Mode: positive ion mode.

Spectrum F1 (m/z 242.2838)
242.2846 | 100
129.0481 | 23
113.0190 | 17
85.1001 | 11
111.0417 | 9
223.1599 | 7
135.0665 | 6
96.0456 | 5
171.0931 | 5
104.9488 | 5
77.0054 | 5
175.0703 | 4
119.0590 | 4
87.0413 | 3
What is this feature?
Ion formula C16H36N+; adduct and structure open. tR 464 s.

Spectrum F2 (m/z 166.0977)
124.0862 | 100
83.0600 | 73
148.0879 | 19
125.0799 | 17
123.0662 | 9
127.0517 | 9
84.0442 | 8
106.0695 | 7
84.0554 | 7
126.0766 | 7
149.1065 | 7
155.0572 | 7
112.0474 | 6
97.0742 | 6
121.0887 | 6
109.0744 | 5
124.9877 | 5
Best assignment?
Ion C8H12N3O+, likely [M+H]+ of C8H11N3O; structure open. A better scan would help confirm this. Confidence 0.86. tR 479 s.
Peak assignments: 83.0600: C4H7N2+ loss of C4H5NO | 84.0442: C4H6NO+ loss of C4H6N2 | 84.0554: C3H6N3+ loss of C5H6O | 109.0744: C6H9N2+ loss of C2H3NO | 124.0862: C6H10N3+ loss of C2H2O

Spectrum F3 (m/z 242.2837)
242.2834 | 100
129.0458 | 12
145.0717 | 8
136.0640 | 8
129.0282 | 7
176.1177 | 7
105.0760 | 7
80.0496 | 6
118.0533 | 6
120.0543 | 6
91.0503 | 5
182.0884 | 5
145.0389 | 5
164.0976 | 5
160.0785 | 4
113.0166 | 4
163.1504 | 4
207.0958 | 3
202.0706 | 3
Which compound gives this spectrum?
Ion formula probably C16H36N+. tR 458 s.

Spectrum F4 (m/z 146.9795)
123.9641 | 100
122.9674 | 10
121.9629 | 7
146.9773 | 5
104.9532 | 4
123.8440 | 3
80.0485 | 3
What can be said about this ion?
Likely inorganic or metal-containing ion. Confidence 0.80. tR 481 s.

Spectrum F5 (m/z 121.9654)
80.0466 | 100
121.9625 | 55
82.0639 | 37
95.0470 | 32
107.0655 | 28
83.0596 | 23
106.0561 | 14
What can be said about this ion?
Likely inorganic or metal-containing ion. A better scan would help confirm this. Confidence 0.65. tR 460 s.

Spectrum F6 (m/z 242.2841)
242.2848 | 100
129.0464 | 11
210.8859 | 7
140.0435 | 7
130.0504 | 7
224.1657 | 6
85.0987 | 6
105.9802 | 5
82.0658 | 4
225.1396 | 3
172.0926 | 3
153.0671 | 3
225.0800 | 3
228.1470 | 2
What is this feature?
Ion formula probably C16H36N+. tR 467 s.

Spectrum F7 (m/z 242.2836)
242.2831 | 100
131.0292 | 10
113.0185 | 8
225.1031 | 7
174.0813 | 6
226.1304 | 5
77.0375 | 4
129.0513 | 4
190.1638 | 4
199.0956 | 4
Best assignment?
Ion formula probably C16H36N+. tR 475 s.

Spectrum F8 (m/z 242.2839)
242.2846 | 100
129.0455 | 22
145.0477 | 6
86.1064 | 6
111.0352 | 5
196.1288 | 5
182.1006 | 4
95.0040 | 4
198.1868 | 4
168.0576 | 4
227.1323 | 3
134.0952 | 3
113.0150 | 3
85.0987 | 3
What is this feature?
Ion formula C16H36N+; adduct and structure open. tR 455 s.

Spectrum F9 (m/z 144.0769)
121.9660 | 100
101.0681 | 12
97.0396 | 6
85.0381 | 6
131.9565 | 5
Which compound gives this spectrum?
By mass alone: 97.0396 C4H5N2O+, 85.0381 C3H5N2O+. tR 468 s.

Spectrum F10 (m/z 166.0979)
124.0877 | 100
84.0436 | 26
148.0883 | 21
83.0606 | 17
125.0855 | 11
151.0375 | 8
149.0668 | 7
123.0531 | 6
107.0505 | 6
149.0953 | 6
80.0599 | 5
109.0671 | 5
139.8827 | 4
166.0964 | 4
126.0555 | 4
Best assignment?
Ion formula probably C8H12N3O+. A better scan would help confirm this. tR 477 s.

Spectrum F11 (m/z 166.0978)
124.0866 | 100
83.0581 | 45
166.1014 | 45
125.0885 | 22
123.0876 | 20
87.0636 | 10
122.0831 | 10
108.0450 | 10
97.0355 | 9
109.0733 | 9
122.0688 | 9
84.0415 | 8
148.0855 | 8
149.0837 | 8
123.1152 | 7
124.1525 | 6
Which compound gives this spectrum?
Ion C8H12N3O+, likely [M+H]+ of C8H11N3O; structure open. A better scan would help confirm this. Confidence 0.88. tR 478 s.
Peak assignments: 122.0831: C7H10N2+• | 124.0866: C6H10N3+ loss of C2H2O | 148.0855: C8H10N3+ loss of H2O

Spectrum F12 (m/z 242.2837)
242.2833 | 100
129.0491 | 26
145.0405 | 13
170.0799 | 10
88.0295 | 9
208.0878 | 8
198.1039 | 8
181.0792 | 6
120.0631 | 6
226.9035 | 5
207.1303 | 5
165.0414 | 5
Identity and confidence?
Ion formula probably C16H36N+. tR 473 s.

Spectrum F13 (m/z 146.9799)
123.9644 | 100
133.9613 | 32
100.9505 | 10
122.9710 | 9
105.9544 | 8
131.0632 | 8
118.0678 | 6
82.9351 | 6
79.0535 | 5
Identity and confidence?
Likely inorganic or metal-containing ion. Confidence 0.80. tR 479 s.

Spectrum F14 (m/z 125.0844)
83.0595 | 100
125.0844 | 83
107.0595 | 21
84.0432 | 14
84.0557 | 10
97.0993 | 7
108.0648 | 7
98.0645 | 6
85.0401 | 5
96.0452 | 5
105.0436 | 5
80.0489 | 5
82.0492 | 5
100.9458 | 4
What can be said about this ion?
No confident match or formula. tR 476 s.

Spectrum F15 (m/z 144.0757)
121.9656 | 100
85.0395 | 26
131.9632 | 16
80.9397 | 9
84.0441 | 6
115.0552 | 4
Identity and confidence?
By mass alone: 85.0395 C3H5N2O+, 84.0441 C4H6NO+. tR 478 s.

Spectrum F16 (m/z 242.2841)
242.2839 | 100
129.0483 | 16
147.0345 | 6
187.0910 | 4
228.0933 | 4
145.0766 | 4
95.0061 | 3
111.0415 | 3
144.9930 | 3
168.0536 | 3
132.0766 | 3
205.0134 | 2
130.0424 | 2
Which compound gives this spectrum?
Ion formula C16H36N+; adduct and structure open. tR 469 s.

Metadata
MS platform: maXis
Sample: run type: blank
Title: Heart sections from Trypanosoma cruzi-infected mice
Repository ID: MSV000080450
